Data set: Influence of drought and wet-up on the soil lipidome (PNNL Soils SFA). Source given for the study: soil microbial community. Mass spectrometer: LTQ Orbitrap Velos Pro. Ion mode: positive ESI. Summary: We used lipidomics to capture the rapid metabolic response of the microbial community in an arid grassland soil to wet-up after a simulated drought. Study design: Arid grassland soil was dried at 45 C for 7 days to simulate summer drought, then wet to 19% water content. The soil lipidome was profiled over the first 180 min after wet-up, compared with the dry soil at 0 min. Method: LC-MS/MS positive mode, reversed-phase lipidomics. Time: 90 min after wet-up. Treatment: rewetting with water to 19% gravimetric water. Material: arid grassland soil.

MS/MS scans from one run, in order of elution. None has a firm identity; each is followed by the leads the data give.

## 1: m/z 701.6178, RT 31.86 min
strong (>30%): 384.3255 [C26H42NO+]
medium (5-30%): 401.3518 [C26H45N2O+] 355.2990 [C25H39O+]
weak (<5%): 131.0853 [C10H11+] 367.2991 [C26H39O+]
What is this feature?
Tentatively CCCCCCC(O)CCCCCCCCCCC(=O)NCc1cccc(CNC(=O)CCCCCCCCCCC(O)CCCCCC)c1 or a related isomer (C44H80N2O4, [M+H]+).
Possible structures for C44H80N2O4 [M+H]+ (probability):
0.53 CCCCCCC(O)CCCCCCCCCCC(=O)NCc1cccc(CNC(=O)CCCCCCCCCCC(O)CCCCCC)c1
0.47 something else

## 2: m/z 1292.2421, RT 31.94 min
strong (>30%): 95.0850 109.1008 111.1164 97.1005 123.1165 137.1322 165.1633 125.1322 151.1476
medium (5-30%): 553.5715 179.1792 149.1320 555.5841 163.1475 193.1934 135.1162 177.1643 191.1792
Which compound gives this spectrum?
Low-mass fragments fit 165.1633 C12H21+, 163.1475 C12H19+, 151.1476 C11H19+, 149.1320 C11H17+, 137.1322 C10H17+, 135.1162 C10H15+, 125.1322 C9H17+, 123.1165 C9H15+, 111.1164 C8H15+, 109.1008 C8H13+, 97.1005 C7H13+, 95.0850 C7H11+.

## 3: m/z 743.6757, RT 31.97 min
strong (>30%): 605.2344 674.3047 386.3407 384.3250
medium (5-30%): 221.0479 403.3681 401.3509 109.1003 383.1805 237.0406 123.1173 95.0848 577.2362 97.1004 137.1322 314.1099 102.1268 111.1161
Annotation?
Best ion formula, uncertain: C49H88N2NaO+. A better scan would help confirm this.

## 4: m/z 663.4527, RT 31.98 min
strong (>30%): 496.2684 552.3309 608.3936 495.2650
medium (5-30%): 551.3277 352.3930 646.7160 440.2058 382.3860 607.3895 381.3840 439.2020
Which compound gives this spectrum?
Ion formula C42H64O4P+; adduct and structure open.

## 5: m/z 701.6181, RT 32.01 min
strong (>30%): 384.3254 [C26H42NO+]
medium (5-30%): 401.3517 [C26H45N2O+] 355.2989 [C25H39O+]
What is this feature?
Tentatively CCCCCCC(O)CCCCCCCCCCC(=O)NCc1cccc(CNC(=O)CCCCCCCCCCC(O)CCCCCC)c1 or a related isomer (C44H80N2O4, [M+H]+).
Possible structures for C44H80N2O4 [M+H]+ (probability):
0.53 CCCCCCC(O)CCCCCCCCCCC(=O)NCc1cccc(CNC(=O)CCCCCCCCCCC(O)CCCCCC)c1
0.47 something else

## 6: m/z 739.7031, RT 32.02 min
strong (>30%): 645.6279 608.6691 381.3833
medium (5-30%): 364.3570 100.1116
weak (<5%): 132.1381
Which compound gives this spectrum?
Candidate ion formulas, none certain: C49H91N2O2+ (score 0.61, explains 85%). Under C49H91N2O2+: peaks explained: 645.6279 C42H81N2O2+, 608.6691 C41H86NO+, 381.3833 C24H49N2O+, 364.3570 C24H46NO+, 132.1381 C7H18NO+, 100.1116 C6H14N+.

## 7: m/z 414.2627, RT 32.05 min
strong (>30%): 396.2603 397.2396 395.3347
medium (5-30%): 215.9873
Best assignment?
Ion formula C25H36NO4+; adduct and structure open. A better scan would help confirm this.

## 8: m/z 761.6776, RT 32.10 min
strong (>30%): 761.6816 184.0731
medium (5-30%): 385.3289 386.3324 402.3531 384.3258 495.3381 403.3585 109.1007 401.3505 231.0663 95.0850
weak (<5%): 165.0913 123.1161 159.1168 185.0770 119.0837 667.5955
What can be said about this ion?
Low-mass fragments fit 159.1168 C12H15+, 123.1161 C9H15+, 109.1007 C8H13+, 95.0850 C7H11+.

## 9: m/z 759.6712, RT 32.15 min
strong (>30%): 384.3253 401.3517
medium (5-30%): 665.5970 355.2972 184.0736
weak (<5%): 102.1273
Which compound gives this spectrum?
Candidate ion formulas, none certain: C44H92N2O5P+ (score 0.27, explains 68%).

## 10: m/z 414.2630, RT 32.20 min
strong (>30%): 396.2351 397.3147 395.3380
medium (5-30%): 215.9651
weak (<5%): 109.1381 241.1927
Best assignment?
Ion formula C25H36NO4+; adduct and structure open. A better scan would help confirm this. Some main peaks are unassigned, so the spectrum may be mixed.

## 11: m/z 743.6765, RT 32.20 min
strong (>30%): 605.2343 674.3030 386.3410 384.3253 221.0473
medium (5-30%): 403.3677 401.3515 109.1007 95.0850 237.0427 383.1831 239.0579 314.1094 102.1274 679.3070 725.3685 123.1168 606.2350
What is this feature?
Best ion formula, uncertain: C49H88N2NaO+. A better scan would help confirm this.

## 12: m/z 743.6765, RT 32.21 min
strong (>30%): 685.6000 [C45H78N2NaO+ (loss of C4H10)] 667.6359
medium (5-30%): 674.3657 725.6683 [C49H86N2Na+ (loss of H2O)]
What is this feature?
Best ion formula, uncertain: C49H88N2NaO+. A better scan would help confirm this.

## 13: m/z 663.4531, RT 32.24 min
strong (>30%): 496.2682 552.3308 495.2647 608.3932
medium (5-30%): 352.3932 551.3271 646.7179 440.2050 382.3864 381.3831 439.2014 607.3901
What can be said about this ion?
Ion formula C42H64O4P+; adduct and structure open.

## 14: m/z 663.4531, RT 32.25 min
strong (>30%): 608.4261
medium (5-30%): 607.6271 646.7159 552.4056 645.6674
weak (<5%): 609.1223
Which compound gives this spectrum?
Ion formula C42H64O4P+; adduct and structure open. A better scan would help confirm this.

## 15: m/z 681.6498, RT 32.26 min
strong (>30%): 645.6284 [C42H81N2O2+ (loss of 2 H2O)] 381.3835 [C24H49N2O+]
medium (5-30%): 364.3571 [C24H46NO+] 100.1117 [C6H14N+]
What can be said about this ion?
Tentatively CCCCCCC(O)CCCCCCCCCCC(=O)NCCCCCCNC(=O)CCCCCCCCCCC(O)CCCCCC or a related isomer (C42H84N2O4, [M+H]+). Likely class: Fatty Acyls.
Possible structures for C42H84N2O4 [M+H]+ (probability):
0.58 CCCCCCC(O)CCCCCCCCCCC(=O)NCCCCCCNC(=O)CCCCCCCCCCC(O)CCCCCC
0.42 something else

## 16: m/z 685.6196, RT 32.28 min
strong (>30%): 386.3408 [C26H44NO+] 384.3255 [C26H42NO+]
medium (5-30%): 401.3517 [C26H45N2O+] 667.6423 403.3671 [C26H47N2O+] 282.2785 [C18H36NO+] 283.2820 105.0694 [C8H9+] 355.2991 [C25H39O+] 649.6321
weak (<5%): 300.2892 [C18H38NO2+] 264.2679 [C18H34N+]
Best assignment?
Best ion formula, uncertain: C44H81N2O3+.
Possible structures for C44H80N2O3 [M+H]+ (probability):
0.15 CCCCCCCCCCCCCCCCCC(=O)NCc1cccc(CNC(=O)CCCCCCCCCCC(O)CCCCCC)c1
0.04 CCCCCCCCCCCCCCCCCC(=O)NCc1ccc(CNC(=O)CCCCCCCCCCC(O)CCCCCC)cc1 (in silico)
0.81 something else

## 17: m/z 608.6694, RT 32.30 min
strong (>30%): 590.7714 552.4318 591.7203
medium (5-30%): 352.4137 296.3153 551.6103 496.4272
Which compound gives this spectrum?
Reads as inorganic or metal-containing ion. A better scan would help confirm this.

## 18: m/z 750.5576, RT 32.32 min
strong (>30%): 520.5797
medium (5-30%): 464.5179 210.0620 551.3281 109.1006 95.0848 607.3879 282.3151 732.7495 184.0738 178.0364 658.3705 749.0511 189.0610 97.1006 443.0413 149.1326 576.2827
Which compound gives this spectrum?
Low-mass fragments fit 149.1326 C11H17+, 109.1006 C8H13+, 97.1006 C7H13+, 95.0848 C7H11+.

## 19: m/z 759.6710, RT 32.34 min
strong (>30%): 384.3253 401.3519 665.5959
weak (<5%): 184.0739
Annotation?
Candidate ion formulas, none certain: C51H87N2O2+ (score 0.08, explains 59%).

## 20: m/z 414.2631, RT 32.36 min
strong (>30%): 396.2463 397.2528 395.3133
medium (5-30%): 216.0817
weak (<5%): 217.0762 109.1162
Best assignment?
Best ion formula, uncertain: C25H36NO4+.

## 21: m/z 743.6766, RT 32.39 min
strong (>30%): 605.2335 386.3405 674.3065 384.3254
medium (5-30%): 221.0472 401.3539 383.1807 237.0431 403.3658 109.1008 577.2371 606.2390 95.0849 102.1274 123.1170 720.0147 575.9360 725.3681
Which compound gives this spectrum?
Best ion formula, uncertain: C49H88N2NaO+. A better scan would help confirm this.

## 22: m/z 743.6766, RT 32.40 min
strong (>30%): 685.6099 [C46H80NNaO+•] 667.6016
medium (5-30%): 674.2999 725.6365
weak (<5%): 726.5864 675.3219
Identity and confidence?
Best ion formula, uncertain: C49H88N2NaO+. A better scan would help confirm this.

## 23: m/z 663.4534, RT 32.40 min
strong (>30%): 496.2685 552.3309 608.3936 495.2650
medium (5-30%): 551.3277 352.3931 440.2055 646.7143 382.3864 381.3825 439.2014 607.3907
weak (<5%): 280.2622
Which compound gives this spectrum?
Ion formula C42H64O4P+; adduct and structure open.

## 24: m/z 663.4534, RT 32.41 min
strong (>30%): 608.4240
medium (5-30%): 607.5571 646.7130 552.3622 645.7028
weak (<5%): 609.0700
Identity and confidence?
Ion formula C42H64O4P+; adduct and structure open. A better scan would help confirm this.

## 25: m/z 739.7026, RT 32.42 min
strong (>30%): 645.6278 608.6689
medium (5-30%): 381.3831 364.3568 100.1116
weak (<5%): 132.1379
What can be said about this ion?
Low-mass fragments fit 100.1116 C6H14N+. Candidate ion formulas, none certain: C49H91N2O2+ (score 0.42, explains 89%).
